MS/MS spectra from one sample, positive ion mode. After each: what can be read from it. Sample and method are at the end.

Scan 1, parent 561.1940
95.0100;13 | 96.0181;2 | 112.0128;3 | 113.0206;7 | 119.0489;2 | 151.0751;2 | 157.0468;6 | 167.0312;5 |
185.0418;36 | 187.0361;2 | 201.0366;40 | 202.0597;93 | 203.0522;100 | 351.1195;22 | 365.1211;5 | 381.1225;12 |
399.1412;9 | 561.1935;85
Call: Main product ions: 203.0522 C6H12NaO6+, 201.0366 C6H10NaO6+, 185.0418 C6H10NaO5+. [M+Na]+ of C26H34O12; a weak lead is COc1cc(C(OC2OC(CO)C(O)C(O)C2O)C(CO)Oc2ccc(C=CCO)cc2OC)ccc1O or something close to it. (p = 0.53). Retention time: 4.2 min.
Possible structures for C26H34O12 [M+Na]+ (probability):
COc1cc(C(OC2OC(CO)C(O)C(O)C2O)C(CO)Oc2ccc(C=CCO)cc2OC)ccc1O (0.23)
COc1ccc(C(OC2OC(CO)C(O)C(O)C2O)C(CO)Oc2ccc(C=CCO)cc2OC)cc1O (0.10)
Citrusin A, COc1cc(C=CCO)ccc1OC(CO)C(O)c1ccc(OC2OC(CO)C(O)C(O)C2O)c(OC)c1 (0.06)
COc1cc(C(O)C(COC2OC(CO)C(O)C(O)C2O)Oc2ccc(C=CCO)cc2OC)ccc1O (0.05)
not listed (0.56)

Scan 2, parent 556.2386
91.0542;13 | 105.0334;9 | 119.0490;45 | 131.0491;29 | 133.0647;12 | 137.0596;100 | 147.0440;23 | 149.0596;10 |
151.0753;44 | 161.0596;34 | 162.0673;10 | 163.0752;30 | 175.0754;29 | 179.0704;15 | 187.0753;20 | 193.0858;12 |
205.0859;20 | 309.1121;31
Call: Assigned ions: 137.0596 C8H9O2+, 119.0490 C8H7O+. [M+NH4]+ of C26H34O12; a weak lead is COc1cc(C(OC2OC(CO)C(O)C(O)C2O)C(CO)Oc2ccc(C=CCO)cc2OC)ccc1O or something close to it. (p = 0.53). Retention time: 4.2 min.
Possible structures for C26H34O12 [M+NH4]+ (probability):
Citrusin A, COc1cc(C=CCO)ccc1OC(CO)C(O)c1ccc(OC2OC(CO)C(O)C(O)C2O)c(OC)c1 (0.30)
COc1ccc(C(OC2OC(CO)C(O)C(O)C2O)C(CO)Oc2ccc(C=CCO)cc2OC)cc1O (0.13)
COc1cc(C(OC2OC(CO)C(O)C(O)C2O)C(CO)Oc2ccc(C=CCO)cc2OC)ccc1O (0.11)
COc1cc(C(O)C(CO)Oc2ccc(C=CCOC3OC(CO)C(O)C(O)C3O)cc2OC)ccc1O (0.07)
COc1cc(C(O)C(COC2OC(CO)C(O)C(O)C2O)Oc2ccc(C=CCO)cc2OC)ccc1O (0.07)
not listed (0.32)

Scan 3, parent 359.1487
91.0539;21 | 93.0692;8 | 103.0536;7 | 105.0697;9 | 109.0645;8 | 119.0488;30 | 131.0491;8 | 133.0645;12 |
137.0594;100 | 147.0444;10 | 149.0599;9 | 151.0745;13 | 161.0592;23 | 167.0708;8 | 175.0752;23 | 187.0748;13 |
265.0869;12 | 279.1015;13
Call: Peaks explained: 161.0592 C10H9O2+, 137.0594 C8H9O2+, 119.0488 C8H7O+. [M+H-H2O]+ of C20H24O7; a weak lead is COc1cc(C(O)C(CO)Oc2ccc(C=CCO)cc2OC)ccc1O or something close to it. (p = 0.52). Retention time: 4.2 min.
Possible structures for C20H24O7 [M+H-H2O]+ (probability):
COc1cc(C(O)C(CO)Oc2ccc(C=CCO)cc2OC)ccc1O (0.34)
not listed (0.66)

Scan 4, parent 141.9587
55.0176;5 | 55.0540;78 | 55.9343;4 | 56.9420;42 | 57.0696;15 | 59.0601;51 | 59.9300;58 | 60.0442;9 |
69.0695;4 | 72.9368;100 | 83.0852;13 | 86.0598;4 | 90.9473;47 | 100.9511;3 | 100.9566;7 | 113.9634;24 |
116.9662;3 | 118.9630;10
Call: Likely inorganic or metal-containing ion. (p = 0.80). Retention time: 4.2 min.

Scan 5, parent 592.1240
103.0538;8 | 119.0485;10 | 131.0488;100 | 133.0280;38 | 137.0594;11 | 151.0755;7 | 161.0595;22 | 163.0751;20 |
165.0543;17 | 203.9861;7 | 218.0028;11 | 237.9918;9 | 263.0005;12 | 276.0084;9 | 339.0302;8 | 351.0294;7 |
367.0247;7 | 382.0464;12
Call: By mass alone: 151.0755 C9H11O2+, 103.0538 C8H7+. Retention time: 4.2 min.

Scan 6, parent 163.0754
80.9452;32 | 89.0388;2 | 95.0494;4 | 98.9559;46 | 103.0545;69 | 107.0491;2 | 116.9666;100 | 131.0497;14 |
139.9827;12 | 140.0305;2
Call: Neutral losses: CH4O to 131.0497, C2H4O2 to 103.0545. Peaks explained: 131.0497 C9H7O+, 103.0545 C8H7+. Composition C10H11O2+; not identified further. Some main peaks are unassigned, so the spectrum may be mixed. Retention time: 4.2 min.

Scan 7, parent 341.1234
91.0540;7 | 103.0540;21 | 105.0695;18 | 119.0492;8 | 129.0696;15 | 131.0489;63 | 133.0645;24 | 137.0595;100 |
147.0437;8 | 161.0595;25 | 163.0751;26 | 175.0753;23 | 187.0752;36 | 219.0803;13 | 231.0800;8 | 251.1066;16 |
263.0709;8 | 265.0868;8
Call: Neutral losses: C6H12O6 to 161.0595. Assigned ions: 187.0752 C12H11O2+, 163.0751 C10H11O2+, 137.0595 C8H9O2+, 131.0489 C9H7O+. Ion formula probably C16H21O8+. (p = 0.74). Retention time: 4.2 min.

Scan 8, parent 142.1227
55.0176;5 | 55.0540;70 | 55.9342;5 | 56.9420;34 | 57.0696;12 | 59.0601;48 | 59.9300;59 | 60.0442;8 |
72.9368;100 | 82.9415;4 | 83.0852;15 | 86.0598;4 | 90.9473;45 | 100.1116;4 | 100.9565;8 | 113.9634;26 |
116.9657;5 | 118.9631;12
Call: Main product ions: 83.0852 C6H11+, 55.0540 C4H7+. Composition C8H16NO+; not identified further. Some main peaks are unassigned, so the spectrum may be mixed. Retention time: 4.2 min.

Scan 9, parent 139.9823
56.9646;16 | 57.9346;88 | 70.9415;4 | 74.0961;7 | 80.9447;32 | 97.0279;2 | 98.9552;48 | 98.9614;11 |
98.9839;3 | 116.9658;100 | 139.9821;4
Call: Likely inorganic or metal-containing ion. (p = 0.80). Retention time: 4.3 min.

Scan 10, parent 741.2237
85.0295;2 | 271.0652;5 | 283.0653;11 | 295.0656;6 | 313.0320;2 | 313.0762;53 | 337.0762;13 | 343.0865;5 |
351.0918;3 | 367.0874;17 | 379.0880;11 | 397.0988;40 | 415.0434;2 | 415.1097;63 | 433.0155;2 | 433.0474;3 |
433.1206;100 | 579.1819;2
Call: Assigned ions: 367.0874 C13H19O12+, 313.0762 C10H17O11+. Composition C33H41O19+; not identified further. Retention time: 4.3 min.

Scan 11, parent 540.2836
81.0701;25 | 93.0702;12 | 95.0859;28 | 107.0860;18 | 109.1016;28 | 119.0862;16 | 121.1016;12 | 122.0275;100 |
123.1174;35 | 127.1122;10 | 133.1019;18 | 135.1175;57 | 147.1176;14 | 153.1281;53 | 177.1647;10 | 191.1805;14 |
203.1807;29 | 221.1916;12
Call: By mass alone: 95.0859 C7H11+, 93.0702 C7H9+, 81.0701 C6H9+. Retention time: 4.3 min.

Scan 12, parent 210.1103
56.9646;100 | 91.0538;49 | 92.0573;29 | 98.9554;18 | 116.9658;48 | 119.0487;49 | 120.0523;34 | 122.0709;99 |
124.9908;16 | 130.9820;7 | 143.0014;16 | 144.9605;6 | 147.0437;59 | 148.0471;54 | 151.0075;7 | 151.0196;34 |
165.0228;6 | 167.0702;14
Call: Ion formula probably C9H17NNaO3+. This ion alone may not settle the call. Some main peaks are unassigned, so the spectrum may be mixed. Retention time: 4.3 min.

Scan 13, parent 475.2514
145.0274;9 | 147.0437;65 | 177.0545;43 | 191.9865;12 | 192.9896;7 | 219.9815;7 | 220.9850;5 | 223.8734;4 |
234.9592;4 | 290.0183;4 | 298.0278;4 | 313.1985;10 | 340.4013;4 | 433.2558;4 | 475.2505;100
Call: Neutral losses: C6H10O5 to 313.1985. Formula candidates: C21H40NaO10+ (68% of fragment height). The first would be C21H40O10 as [M+Na]+. Assuming C21H40NaO10+: peaks explained: 177.0545 C10H9O3+, 147.0437 C9H7O2+. Retention time: 4.3 min.

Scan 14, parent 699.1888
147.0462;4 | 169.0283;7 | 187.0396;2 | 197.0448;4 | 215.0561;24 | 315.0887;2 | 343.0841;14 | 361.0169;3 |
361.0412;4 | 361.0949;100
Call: Composition C32H36NaO16+; not identified further. Retention time: 4.3 min.

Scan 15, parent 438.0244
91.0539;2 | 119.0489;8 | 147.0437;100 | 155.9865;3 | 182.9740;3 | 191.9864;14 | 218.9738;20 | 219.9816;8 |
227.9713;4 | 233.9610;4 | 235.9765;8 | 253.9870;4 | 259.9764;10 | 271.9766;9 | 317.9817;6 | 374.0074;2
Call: Likely inorganic or metal-containing ion. (p = 0.80). Retention time: 4.3 min.

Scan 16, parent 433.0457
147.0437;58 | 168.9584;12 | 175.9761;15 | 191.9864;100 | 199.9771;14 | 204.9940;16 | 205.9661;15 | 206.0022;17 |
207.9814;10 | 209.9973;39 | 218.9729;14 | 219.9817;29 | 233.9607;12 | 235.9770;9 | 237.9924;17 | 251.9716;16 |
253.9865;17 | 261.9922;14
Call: Likely metal adduct ion. (p = 0.61). Retention time: 4.3 min.

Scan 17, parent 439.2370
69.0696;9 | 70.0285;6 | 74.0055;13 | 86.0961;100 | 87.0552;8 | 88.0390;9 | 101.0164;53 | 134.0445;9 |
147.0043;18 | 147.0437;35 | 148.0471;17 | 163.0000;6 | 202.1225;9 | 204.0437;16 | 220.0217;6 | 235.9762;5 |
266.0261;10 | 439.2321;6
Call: By mass alone: 88.0390 C3H6NO2+, 87.0552 C3H7N2O+, 86.0961 C5H12N+, 70.0285 C3H4NO+, 69.0696 C5H9+. Often a marker: 86.0961 (leucine or isoleucine immonium); isomers are possible. Retention time: 4.3 min.

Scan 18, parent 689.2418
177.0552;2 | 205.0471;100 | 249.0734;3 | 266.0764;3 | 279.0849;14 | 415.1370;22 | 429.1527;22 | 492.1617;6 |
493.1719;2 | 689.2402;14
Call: Main product ions: 429.1527 C23H25O8+, 415.1370 C22H23O8+, 279.0849 C14H15O6+, 205.0471 C9H10NaO4+. C32H42NaO15+; most likely C32H42O15 as [M+Na]+. No structure assigned. (p = 0.81). Retention time: 4.4 min.
Possible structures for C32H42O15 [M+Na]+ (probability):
COc1cc(C(O)C(CO)Oc2c(OC)cc(C(O)C(CO)Oc3c(OC)cc(C(O)C(O)CO)cc3OC)cc2OC)ccc1O (in silico) (0.13)
not listed (0.87)

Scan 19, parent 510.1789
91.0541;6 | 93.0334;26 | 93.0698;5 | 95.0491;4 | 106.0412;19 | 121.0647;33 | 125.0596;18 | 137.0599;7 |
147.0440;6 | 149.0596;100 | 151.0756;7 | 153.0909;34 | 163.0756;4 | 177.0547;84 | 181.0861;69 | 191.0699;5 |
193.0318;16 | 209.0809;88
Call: Ion formula probably C24H32NO9S+. A better scan would help confirm this. (p = 0.76). Retention time: 4.4 min.

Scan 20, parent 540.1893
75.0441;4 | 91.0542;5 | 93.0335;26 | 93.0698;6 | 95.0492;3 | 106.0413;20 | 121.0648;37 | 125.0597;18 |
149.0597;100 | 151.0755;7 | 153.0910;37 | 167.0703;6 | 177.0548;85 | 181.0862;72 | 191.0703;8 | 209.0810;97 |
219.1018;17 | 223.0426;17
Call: By mass alone: 153.0910 C9H13O2+, 151.0755 C9H11O2+, 125.0597 C7H9O2+, 121.0648 C8H9O+, 93.0335 C6H5O+. Retention time: 4.4 min.

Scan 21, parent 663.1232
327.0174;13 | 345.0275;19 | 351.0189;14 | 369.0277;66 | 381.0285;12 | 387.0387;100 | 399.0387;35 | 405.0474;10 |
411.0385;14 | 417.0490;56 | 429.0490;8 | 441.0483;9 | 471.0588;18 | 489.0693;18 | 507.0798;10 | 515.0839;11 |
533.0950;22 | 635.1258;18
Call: Neutral losses: CO to 635.1258. Formula candidates: C20H32NaO23+ (100% of fragment height); C26H31O18S+ (100% of fragment height). Retention time: 4.5 min.

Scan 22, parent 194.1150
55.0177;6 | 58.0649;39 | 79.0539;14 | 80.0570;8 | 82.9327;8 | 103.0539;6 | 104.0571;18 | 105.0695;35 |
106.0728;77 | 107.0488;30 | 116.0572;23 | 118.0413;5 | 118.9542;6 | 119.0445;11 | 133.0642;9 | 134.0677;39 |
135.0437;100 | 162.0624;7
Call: Composition C9H17NNaO2+; not identified further. This ion alone may not settle the call. Some main peaks are unassigned, so the spectrum may be mixed. Retention time: 4.5 min.

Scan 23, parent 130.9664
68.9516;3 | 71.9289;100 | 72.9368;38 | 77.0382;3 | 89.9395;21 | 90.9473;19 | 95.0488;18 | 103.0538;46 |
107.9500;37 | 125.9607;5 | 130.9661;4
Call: Likely inorganic or metal-containing ion. (p = 0.80). Retention time: 4.5 min.

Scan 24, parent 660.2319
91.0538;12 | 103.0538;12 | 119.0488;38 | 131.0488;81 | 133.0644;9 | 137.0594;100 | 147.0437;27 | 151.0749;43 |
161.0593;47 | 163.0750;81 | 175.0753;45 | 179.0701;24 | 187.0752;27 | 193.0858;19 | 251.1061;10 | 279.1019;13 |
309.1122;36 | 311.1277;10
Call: By mass alone: 103.0538 C8H7+, 91.0538 C7H7+. Formula candidates: C23H43NNaO19+ (100% of fragment height). Retention time: 4.6 min.

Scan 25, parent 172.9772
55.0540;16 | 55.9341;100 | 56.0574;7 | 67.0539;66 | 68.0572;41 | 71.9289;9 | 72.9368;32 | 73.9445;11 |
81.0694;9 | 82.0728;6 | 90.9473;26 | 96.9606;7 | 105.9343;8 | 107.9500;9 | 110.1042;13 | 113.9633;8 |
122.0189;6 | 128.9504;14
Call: Reads as iron adduct ion (FeC4H7NO3+). (p = 0.87). Retention time: 4.6 min.

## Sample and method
Sample origin: Piper nigrum
Preparation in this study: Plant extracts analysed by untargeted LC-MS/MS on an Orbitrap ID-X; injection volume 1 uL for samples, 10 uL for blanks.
Run details: method: Orbitrap ID-X, LC-MS/MS
Data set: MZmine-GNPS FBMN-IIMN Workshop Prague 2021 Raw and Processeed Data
